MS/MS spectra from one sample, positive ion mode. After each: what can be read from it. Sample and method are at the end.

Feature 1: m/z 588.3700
**Major [>50%]** 125.0964,107.0856 [C8H11+],59.0497 [C3H7O+]
**Moderate [15-50%]** 227.1282 [C12H19O4+],209.1533 [C13H21O2+],189.1121 [C9H17O4+],163.1118 [C11H15O+],155.1067 [C9H15O2+],153.0913 [C9H13O2+],149.0967,145.1015 [C11H13+],143.1068 [C8H15O2+],139.0755 [C8H11O2+],137.0966 [C9H13O+],135.0806,133.1012,131.0857 [C10H11+],127.1114 [C8H15O+],127.0755 [C7H11O2+],123.0805,121.1013,119.0857 [C9H11+],111.0808 [C7H11O+],109.1013 [C8H13+],109.0650 [C7H9O+],105.0701 [C8H9+],99.0439 [C5H7O2+],97.1014 [C7H13+],97.0646 [C6H9O+],95.0857 [C7H11+],95.0492 [C6H7O+],93.0700 [C7H9+],83.0494 [C5H7O+],81.0700 [C6H9+],79.0546 [C6H7+],71.0495 [C4H7O+]
Interpretation: Ion C30H54NO10+, likely [M+NH4]+ of C30H50O10; structure open. (p = 0.84). RT 4.3 min.

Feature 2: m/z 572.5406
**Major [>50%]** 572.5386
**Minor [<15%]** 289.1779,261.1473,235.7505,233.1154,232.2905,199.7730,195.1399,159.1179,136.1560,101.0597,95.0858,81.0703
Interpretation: By mass alone: 159.1179 C12H15+, 95.0858 C7H11+, 81.0703 C6H9+. Formula: undetermined. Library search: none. RT 7.5 min.

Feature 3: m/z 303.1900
**Major [>50%]** 116.0708 [C5H10NO2+ (C9H17NO3 lost)],70.0655 [C4H8N+]
**Moderate [15-50%]** 303.1945 [C14H27N2O5+ (precursor)],172.0612 [C7H10NO4+ (C7H17NO lost)],114.0551 [C5H8NO2+ (C9H19NO3 lost)]
**Minor [<15%]** 215.0591,115.0865 [C5H11N2O+ (C9H16O4 lost)]
Interpretation: Ion formula probably C14H27N2O5+. Class: Carboxylic acids and derivatives. (p = 0.65). RT 1.2 min.
Possible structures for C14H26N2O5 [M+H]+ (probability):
- 9-[[(1S)-4-amino-1-carboxybutyl]amino]-9-oxononanoic acid, NCCCC(NC(=O)CCCCCCCC(=O)O)C(=O)O 0.40
- something else 0.60

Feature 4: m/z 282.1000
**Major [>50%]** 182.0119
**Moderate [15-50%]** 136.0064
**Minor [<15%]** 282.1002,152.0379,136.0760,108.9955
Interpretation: Candidate ion formulas, none certain: C10H20NO6S+ (score 0.52, explains 88%). Top candidate: [M+H]+ of C10H19NO6S. If C10H20NO6S+: assigned ions: 182.0119 C4H8NO5S+, 152.0379 C4H10NO3S+, 136.0760 C8H10NO+, 136.0064 C3H6NO3S+, 108.9955 C2H5O3S+. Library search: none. RT 0.6 min.

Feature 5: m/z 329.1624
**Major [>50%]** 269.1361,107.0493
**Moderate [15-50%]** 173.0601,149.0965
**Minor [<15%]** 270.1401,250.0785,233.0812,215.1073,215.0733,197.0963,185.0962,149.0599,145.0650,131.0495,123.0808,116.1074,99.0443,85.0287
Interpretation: By mass alone: 85.0287 C4H5O2+. Formula: undetermined. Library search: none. RT 2.1 min.

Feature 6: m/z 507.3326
**Major [>50%]** 423.2898 [C28H39O3+ (CH8O4 lost)]
**Moderate [15-50%]** 453.3003 [C29H41O4+ (3 H2O lost)],441.3001 [C28H41O4+ (CH6O3 lost)],435.2906 [C29H39O3+ (H8O4 lost)],267.1553,203.1430 [C14H19O+],189.1274 [C13H17O+],175.1115 [C12H15O+],161.0962 [C11H13O+],159.1171 [C12H15+],147.1167 [C11H15+],145.1011 [C11H13+],135.1167 [C10H15+],133.1010,123.0441 [C7H7O2+],119.0857 [C9H11+],109.1014 [C8H13+],107.0857 [C8H11+],95.0856 [C7H11+]
**Minor [<15%]** 417.2791 [C29H37O2+ (H10O5 lost)],405.2794 [C28H37O2+ (CH10O5 lost)],215.1430 [C15H19O+],211.1696 [C13H23O2+],201.1276 [C14H17O+],197.1322 [C15H17+],193.1585 [C13H21O+],187.1480 [C14H19+],185.1324 [C14H17+],175.1485 [C13H19+],137.0598 [C8H9O2+],136.1205,135.0805,131.0859 [C10H11+],121.1012,111.0804 [C7H11O+],81.0701 [C6H9+]
Interpretation: Ion C29H47O7+, likely [M+H]+ of C29H46O7; structure open. (p = 0.82). RT 2.6 min.

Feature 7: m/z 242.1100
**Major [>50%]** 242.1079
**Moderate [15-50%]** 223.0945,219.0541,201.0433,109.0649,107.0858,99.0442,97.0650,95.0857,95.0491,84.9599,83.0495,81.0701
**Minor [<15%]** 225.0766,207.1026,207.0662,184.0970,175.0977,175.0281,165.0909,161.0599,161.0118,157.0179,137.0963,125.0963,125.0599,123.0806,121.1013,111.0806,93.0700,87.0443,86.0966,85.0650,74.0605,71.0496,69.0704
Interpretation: By mass alone: 87.0443 C4H7O2+, 86.0966 C5H12N+, 83.0495 C5H7O+, 74.0605 C3H8NO+, 71.0496 C4H7O+. Formula: undetermined. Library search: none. RT 0.7 min.

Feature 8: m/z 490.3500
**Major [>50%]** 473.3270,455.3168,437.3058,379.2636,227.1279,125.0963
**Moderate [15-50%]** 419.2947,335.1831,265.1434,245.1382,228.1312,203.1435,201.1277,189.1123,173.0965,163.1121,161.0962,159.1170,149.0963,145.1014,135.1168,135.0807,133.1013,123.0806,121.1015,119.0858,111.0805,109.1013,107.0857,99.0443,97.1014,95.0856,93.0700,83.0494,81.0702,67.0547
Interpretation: Candidate ion formulas, none certain: C29H48NO5+ (score 0.59, explains 95%); C27H49NNaO5+ (score 0.10, explains 88%). Top candidate: [M+NH4]+ of C29H44O5. If C29H48NO5+: fragments: 473.3270 C29H45O5+, 455.3168 C29H43O4+, 437.3058 C29H41O3+, 419.2947 C29H39O2+, 379.2636 C26H35O2+, 265.1434 C15H21O4+, 245.1382 C12H21O5+, 227.1279 C12H19O4+, 203.1435 C14H19O+, 201.1277 C14H17O+, 189.1123 C9H17O4+, 173.0965 C12H13O+, 163.1121 C11H15O+, 161.0962 C11H13O+, 159.1170 C12H15+, 145.1014 C11H13+, 135.1168 C10H15+, 119.0858 C9H11+, 111.0805 C7H11O+, 109.1013 C8H13+, 107.0857 C8H11+, 99.0443 C5H7O2+, 97.1014 C7H13+, 95.0856 C7H11+, 93.0700 C7H9+, 83.0494 C5H7O+, 81.0702 C6H9+, 67.0547 C5H7+. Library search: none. RT 3.9 min.

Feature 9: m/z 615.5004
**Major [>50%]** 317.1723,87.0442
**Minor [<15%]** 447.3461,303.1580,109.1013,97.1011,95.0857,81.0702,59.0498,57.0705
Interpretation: By mass alone: 109.1013 C8H13+, 95.0857 C7H11+, 87.0442 C4H7O2+, 81.0702 C6H9+, 59.0498 C3H7O+, 57.0705 C4H9+. Formula: undetermined. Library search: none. RT 6.8 min.

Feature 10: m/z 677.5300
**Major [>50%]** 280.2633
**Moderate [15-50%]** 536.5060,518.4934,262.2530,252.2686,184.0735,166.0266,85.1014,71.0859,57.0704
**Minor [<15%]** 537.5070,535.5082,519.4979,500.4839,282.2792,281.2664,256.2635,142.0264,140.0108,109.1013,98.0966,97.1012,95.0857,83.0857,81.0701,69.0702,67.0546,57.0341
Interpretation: Ion formula probably C37H75NO7P+. The selected precursor is its M+1 isotope peak. (p = 0.56). RT 7.7 min.

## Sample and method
Species: Homo sapiens
MS platform: Q Exactive
Study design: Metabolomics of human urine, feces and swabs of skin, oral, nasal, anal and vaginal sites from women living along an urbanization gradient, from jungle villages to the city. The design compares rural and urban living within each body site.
Run details: method: C18 positive ESI, Q Exactive; extract: ethanol-water (9:1); clinical group: healthy; material: nasal cavity
Data set: Amerindians UrbanizationGradient
Keywords: feces, urine, skin, urban
